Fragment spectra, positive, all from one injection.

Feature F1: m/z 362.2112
strong (>30%): 86.0970 [C5H12N+] 185.1649 [C10H21N2O+] 72.0816 [C4H10N+] 213.1597 [C11H21N2O2+]
medium (5-30%): 150.0585 [C5H12NO2S+] 120.0810 [C8H10N+] 167.0702 [C9H11O3+] 249.1270 [C10H21N2O3S+] 70.0658 [C4H8N+] 314.1082 180.0548 85.0944 159.2074 70.9638 72.0265
Interpretation: Likely formula C16H31N3O4S ([M+H]+, ion C16H32N3O4S+). Class: Polypeptides. RT = 2.4 min.
Chance of each structure for C16H31N3O4S [M+H]+: Ile-Val-Met, CCC(C)C(N)C(=O)NC(C(=O)NC(CCSC)C(=O)O)C(C)C (19%); Leu-Val-Met, CSCCC(NC(=O)C(NC(=O)C(N)CC(C)C)C(C)C)C(=O)O (5%); Val-Ile-Met, CCC(C)C(NC(=O)C(N)C(C)C)C(=O)NC(CCSC)C(=O)O (4%); other (72%)

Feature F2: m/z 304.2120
strong (>30%): 207.1381 [C13H19O2+ (loss of C2H11NO3)] 101.0602 [C5H9O2+] 149.0963 [C10H13O+] 90.9771 225.1488 [C13H21O3+ (loss of C2H9NO2)]
medium (5-30%): 243.1592 [C13H23O4+ (loss of C2H7NO)] 223.1330 [C13H19O3+ (loss of C2H11NO2)] 143.1069 [C8H15O2+] 91.8877 259.1546 [C13H23O5+ (loss of C2H7N)] 125.0963 [C8H13O+] 167.1067 [C10H15O2+] 148.0602 130.0501 189.1276 [C13H17O+] 197.0443 107.0860 [C8H11+] 121.0650 [C8H9O+] 123.0809 [C8H11O+] 95.0497 [C6H7O+] 241.0714 88.0401
Interpretation: Likely formula C15H26O5 ([M+NH4]+, ion C15H30NO5+). RT = 2.4 min

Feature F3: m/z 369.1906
strong (>30%): 89.0603 [C4H9O2+] 133.0862 [C6H13O3+]
medium (5-30%): 177.1122 [C8H17O4+] 369.1881 [C19H29O7+ precursor] 207.1382 [C13H19O2+] 189.1273 [C13H17O+] 95.0859 [C7H11+]
weak (<5%): 149.0964 [C10H13O+] 163.1116 111.9591 197.0378 279.8590 58.9692 73.0655 91.8891 142.9760
Interpretation: Best ion formula, uncertain: C19H29O7+. This ion alone may not settle the call. RT = 2.4 min

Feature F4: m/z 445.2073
strong (>30%): 265.1435 [C15H21O4+]
medium (5-30%): 266.1469 247.1330 [C15H19O3+] 193.0861 [C11H13O3+] 111.0445 [C6H7O2+] 175.0753 [C11H11O2+] 187.1120 [C13H15O+] 199.1119 [C14H15O+] 217.1227 [C14H17O2+] 229.1223 [C15H17O2+] 159.1171 [C12H15+]
weak (<5%): 103.0395 [C4H7O3+] 248.1366 211.1118 [C15H15O+] 95.0497 [C6H7O+] 155.1066 [C9H15O2+] 145.1013 [C11H13+] 119.0858 [C9H11+] 105.0704 [C8H9+] 85.0291 [C4H5O2+] 159.0807 [C11H11O+] 189.0910 [C12H13O2+]
Interpretation: [M+H]+ of C21H32O10; a weak lead is dihydrophaseic acid 4-O-glucoside, CC(C=CC1(O)C2(C)COC1(C)CC(OC1OC(CO)C(O)C(O)C1O)C2)=CC(=O)O or something close to it. RT = 2.5 min.
Chance of each structure for C21H32O10 [M+H]+: dihydrophaseic acid 4-O-glucoside, CC(C=CC1(O)C2(C)COC1(C)CC(OC1OC(CO)C(O)C(O)C1O)C2)=CC(=O)O (69%); CC1C2(OC3OC(CO)C(O)C(O)C3O)CC34CC(=O)OC3(CC(O)C4C)C1(C)CO2 (9%); other (22%)

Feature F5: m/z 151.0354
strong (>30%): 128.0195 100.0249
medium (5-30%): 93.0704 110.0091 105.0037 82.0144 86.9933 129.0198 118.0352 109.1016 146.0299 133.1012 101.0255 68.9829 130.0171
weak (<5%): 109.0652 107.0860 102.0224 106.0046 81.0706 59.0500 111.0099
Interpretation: Likely magnesium adduct ion: MgC5H7N2O2+. RT = 2.6 min

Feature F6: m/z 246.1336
strong (>30%): 124.0872 169.0861 [C9H13O3+ (loss of C2H7NO2)] 229.1072 [C11H17O5+ (loss of NH3)] 183.1020 [C10H15O3+ (loss of CH5NO2)]
medium (5-30%): 74.0971 189.0910 211.0969 [C11H15O4+ (loss of H2O + NH3)] 170.0894 211.1330 165.0911 [C10H13O2+ (loss of CH7NO3)] 193.0860 [C11H13O3+ (loss of 2 H2O + NH3)] 224.9273 99.0446 [C5H7O2+] 184.1049 121.0650 [C8H9O+] 193.1226 133.1016 [C10H13+] 107.0862 [C8H11+] 123.0805 [C8H11O+] 187.0368 230.1104 141.0911 [C8H13O2+]
Interpretation: The ion is C11H20NO5+. RT = 2.6 min

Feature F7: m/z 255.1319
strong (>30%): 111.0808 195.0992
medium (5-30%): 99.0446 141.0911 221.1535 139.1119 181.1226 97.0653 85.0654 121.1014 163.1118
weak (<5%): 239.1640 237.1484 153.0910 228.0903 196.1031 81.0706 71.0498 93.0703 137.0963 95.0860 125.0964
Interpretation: Low-mass fragments fit 141.0911 C8H13O2+, 111.0808 C7H11O+, 99.0446 C5H7O2+, 97.0653 C6H9O+, 85.0654 C5H9O+. Formula: undetermined. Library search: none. RT = 2.6 min

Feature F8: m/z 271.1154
strong (>30%): 271.1153 [C11H20NaO6+ precursor]
medium (5-30%): 219.1019 127.0756 [C7H11O2+] 132.0769 84.9603
weak (<5%): 153.0911 [C9H13O2+] 93.0704 [C7H9+] 195.1020 [C11H15O3+ (loss of H5NaO3)] 99.0446 [C5H7O2+] 167.1068 [C10H15O2+] 237.1124 99.0810 [C6H11O+] 139.1119 [C9H15O+] 111.0810 [C7H11O+] 147.1171 174.9002 97.0655 [C6H9O+] 239.7511 235.1334 135.0025 192.9110 135.0803 [C9H11O+]
Interpretation: The ion is C11H20NaO6+. This ion alone may not settle the call. RT = 2.6 min

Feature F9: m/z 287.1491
strong (>30%): 167.0704 [C9H11O3+] 163.0755 195.1017 [C11H15O3+ (loss of C3H8O3)] 213.1123 [C11H17O4+ (loss of C3H6O2)] 207.1381 [C13H19O2+ (loss of CH4O4)] 99.0445 [C5H7O2+]
medium (5-30%): 107.0496 [C7H7O+] 135.0805 [C9H11O+] 225.1486 [C13H21O3+ (loss of CH2O3)] 168.0736 167.1068 [C10H15O2+] 127.1120 [C8H15O+] 59.0500 [C3H7O+] 211.0970 [C11H15O4+ (loss of C3H8O2)] 189.1274 [C13H17O+ (loss of CH6O5)] 90.9772 164.0790 196.1052 109.1016 [C8H13+]
weak (<5%): 149.0962 [C10H13O+] 214.1154 105.0703
Interpretation: Likely formula C14H22O6 ([M+H]+, ion C14H23O6+). RT = 2.6 min.
Chance of each structure for C14H22O6 [M+H]+: COc1cc(CCCO)cc(OC)c1OC(CO)CO (13%); other (87%)

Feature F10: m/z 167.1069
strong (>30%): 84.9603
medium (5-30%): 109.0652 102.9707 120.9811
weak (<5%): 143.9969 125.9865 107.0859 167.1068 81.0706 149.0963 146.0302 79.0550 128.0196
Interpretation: Likely formula C10H14O2 ([M+H]+, ion C10H15O2+). Some main peaks are unassigned, so the spectrum may be mixed. RT = 2.6 min

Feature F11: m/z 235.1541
strong (>30%): 125.0964 [C8H13O+] 97.1017 [C7H13+] 217.1436 [C11H21O4+ (loss of H2O)]
medium (5-30%): 55.0551 [C4H7+] 107.0859 [C8H11+] 83.0862 [C6H11+] 143.1069 [C8H15O2+ (loss of C3H8O3)] 79.0549 [C6H7+] 81.0706 [C6H9+] 69.0706 [C5H9+] 67.0550 [C5H7+] 218.1468 137.0963 [C9H13O+ (loss of C2H10O4)] 126.0997 172.1334 193.9300 69.0343 [C4H5O+] 57.0344 [C3H5O+] 98.1051 109.1015 [C8H13+]
weak (<5%): 173.1175 [C9H17O3+ (loss of C2H6O2)] 219.1019
Interpretation: Tentatively the lipid MG 8:0;O (C11H22O5, [M+H]+). RT = 2.6 min

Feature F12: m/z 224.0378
strong (>30%): 224.0377 [C10H10NO3S+ precursor]
medium (5-30%): 209.0143 [C9H7NO3S+•] 191.0037 [C9H5NO2S+•] 163.0087 [C8H5NOS+•]
weak (<5%): 149.0962 180.0115 [C8H6NO2S+ (loss of C2H4O)] 207.1382 195.0350 [C9H9NO2S+•] 99.0445 [C5H7O2+] 113.9640 [C3NO2S+] 141.9587 125.0963 167.1068 181.0196 [C8H7NO2S+•] 164.0172 [C8H6NOS+ (loss of C2H4O2)] 123.0807 155.9748 107.0859 189.1278 196.0437 [C9H10NO2S+ (loss of CO)] 121.1015 210.0177
Interpretation: Likely formula C10H9NO3S ([M+H]+, ion C10H10NO3S+). RT = 2.7 min

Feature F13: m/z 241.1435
strong (>30%): 99.0446 [C5H7O2+] 125.0964 [C8H13O+] 59.0500 [C3H7O+] 107.0860 [C8H11+]
medium (5-30%): 71.0499 [C4H7O+] 165.0912 [C10H13O2+ (loss of C3H8O2)] 143.1068 [C8H15O2+ (loss of C5H6O2)] 123.0807 [C8H11O+]
weak (<5%): 100.0479 108.0891 121.1016 83.0497 163.1118 126.0997 109.0653 119.0858 207.1015 223.1332 81.0705 149.0964 127.0756 137.0962
Interpretation: Likely formula C13H20O4 ([M+H]+, ion C13H21O4+). RT = 2.7 min.
Chance of each structure for C13H20O4 [M+H]+: 6,6-dimethylundecane-2,5,7,10-tetrone, CC(=O)CCC(=O)C(C)(C)C(=O)CCC(C)=O (in silico) (13%); tridecane-2,5,9,12-tetrone, CC(=O)CCC(=O)CCCC(=O)CCC(C)=O (8%); CC12CCC3(OO1)C(C)(C)CCC(=O)C3(C)O2 (3%); other (76%)

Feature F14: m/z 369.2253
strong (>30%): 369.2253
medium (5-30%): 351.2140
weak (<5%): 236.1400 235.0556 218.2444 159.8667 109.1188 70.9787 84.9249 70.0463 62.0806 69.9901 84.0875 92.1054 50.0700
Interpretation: Best ion formula, uncertain: C18H34NaO6+. This scan alone may not settle the call. RT = 2.7 min

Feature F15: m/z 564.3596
strong (>30%): 89.0603 [C4H9O2+] 133.0862 [C6H13O3+]
medium (5-30%): 70.0659 167.0703 [C9H11O3+] 136.0758 421.2012 87.0449 [C4H7O2+] 343.0528 90.0638 502.6623 159.0920 472.2948 191.2081 133.9538 162.9437 102.9043 76.0928 171.2203 140.0807 75.9691 91.8861 86.0729
Interpretation: The ion is C24H54NO13+. This scan alone may not settle the call. RT = 2.7 min

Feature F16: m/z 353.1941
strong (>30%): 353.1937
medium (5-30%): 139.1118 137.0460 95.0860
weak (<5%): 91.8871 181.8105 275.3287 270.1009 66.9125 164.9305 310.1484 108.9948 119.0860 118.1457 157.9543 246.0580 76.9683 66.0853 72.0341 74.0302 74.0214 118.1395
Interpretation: Best ion formula, uncertain: C17H30NaO6+. This scan alone may not settle the call. RT = 2.8 min

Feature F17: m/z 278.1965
strong (>30%): 59.0500 [C3H7O+] 137.0460
medium (5-30%): 125.0963 [C8H13O+] 143.1070 [C8H15O2+] 219.0573 109.0651 [C7H9O+] 243.1595 [C13H23O4+ (loss of H2O + NH3)] 149.0235 99.0446 [C5H7O2+] 107.0861 [C8H11+] 95.0862 [C7H11+] 97.1018 [C7H13+] 81.0705 [C6H9+] 80.9487 204.0440 261.1353 207.1376 85.0290 [C4H5O2+] 215.0758 90.9772 119.0860 [C9H11+] 71.0498 [C4H7O+]
Interpretation: Likely formula C13H24O5 ([M+NH4]+, ion C13H28NO5+). RT = 2.8 min

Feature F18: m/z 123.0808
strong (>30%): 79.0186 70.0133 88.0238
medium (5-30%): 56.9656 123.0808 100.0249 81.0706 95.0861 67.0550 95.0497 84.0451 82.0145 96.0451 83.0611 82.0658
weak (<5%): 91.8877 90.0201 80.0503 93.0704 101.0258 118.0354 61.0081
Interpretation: Likely formula C8H10O ([M+H]+, ion C8H11O+). RT = 2.8 min

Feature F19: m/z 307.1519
strong (>30%): 307.1518 [C15H24NaO5+ precursor]
medium (5-30%): 249.1098 [C12H18NaO4+ (loss of C3H6O)]
weak (<5%): 167.0679 [C7H12NaO3+] 289.1420 [C15H22NaO4+ (loss of H2O)] 250.1134 59.0500 [C3H7O+] 181.0498 [C9H9O4+] 85.0653 [C5H9O+] 99.0445 [C5H7O2+] 133.1015 [C10H13+] 273.1849 109.0653 [C7H9O+] 141.0912 [C8H13O2+] 175.1117 [C12H15O+] 91.8878 291.1961 179.1070 [C11H15O2+] 97.0655 [C6H9O+] 163.1122 [C11H15O+] 95.0495 [C6H7O+] 81.0706 [C6H9+] 244.0697
Interpretation: Best ion formula, uncertain: C15H24NaO5+. RT = 2.8 min

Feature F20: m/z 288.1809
strong (>30%): 227.1643 [C13H23O3+ (loss of CH3NO2)] 109.1016 [C8H13+] 127.1120 [C8H15O+] 209.1537 [C13H21O2+ (loss of CH5NO3)]
medium (5-30%): 151.1118 [C10H15O+] 191.1431 [C13H19O+ (loss of CH7NO4)] 133.1014 [C10H13+] 95.0497 [C6H7O+] 123.0809 [C8H11O+] 101.0602 [C5H9O2+] 99.0445 [C5H7O2+] 167.1070 [C10H15O2+] 90.9774 107.0862 [C8H11+] 121.1019 [C9H13+] 71.0501 [C4H7O+] 253.1440 [C14H21O4+ (loss of H2O + NH3)] 169.1228 [C10H17O2+] 207.1385 [C13H19O2+ (loss of CH7NO3)] 127.0757 [C7H11O2+] 85.0656 [C5H9O+] 149.1331 [C11H17+]
Interpretation: Likely formula C14H22O5 ([M+NH4]+, ion C14H26NO5+). RT = 2.8 min

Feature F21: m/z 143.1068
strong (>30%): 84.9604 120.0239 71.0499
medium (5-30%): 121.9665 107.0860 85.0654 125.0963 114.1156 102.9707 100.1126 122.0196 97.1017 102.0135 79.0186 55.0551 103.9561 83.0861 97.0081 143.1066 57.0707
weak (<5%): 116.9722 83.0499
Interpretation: Best ion formula, uncertain: C8H15O2+. Some main peaks are unassigned, so the spectrum may be mixed. RT = 2.8 min

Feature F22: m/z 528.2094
strong (>30%): 181.0496 [C9H9O4+]
medium (5-30%): 182.0529 91.8885 393.1890 199.0603 [C9H11O5+] 219.1088 151.0803 472.1431 404.8473 218.9612 301.7634 410.8757 320.7430 88.1244 64.8851 57.9576 354.0822 [C15H16NO9+] 156.0392
Interpretation: Likely formula C24H30O12 ([M+NH4]+, ion C24H34NO12+). Class: Tannins. This scan alone may not settle the call. RT = 2.9 min

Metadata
Organism: Homo sapiens
MS platform: Q Exactive
Study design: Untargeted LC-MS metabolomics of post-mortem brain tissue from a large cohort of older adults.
Sample metadata: material: brain tissue
Study: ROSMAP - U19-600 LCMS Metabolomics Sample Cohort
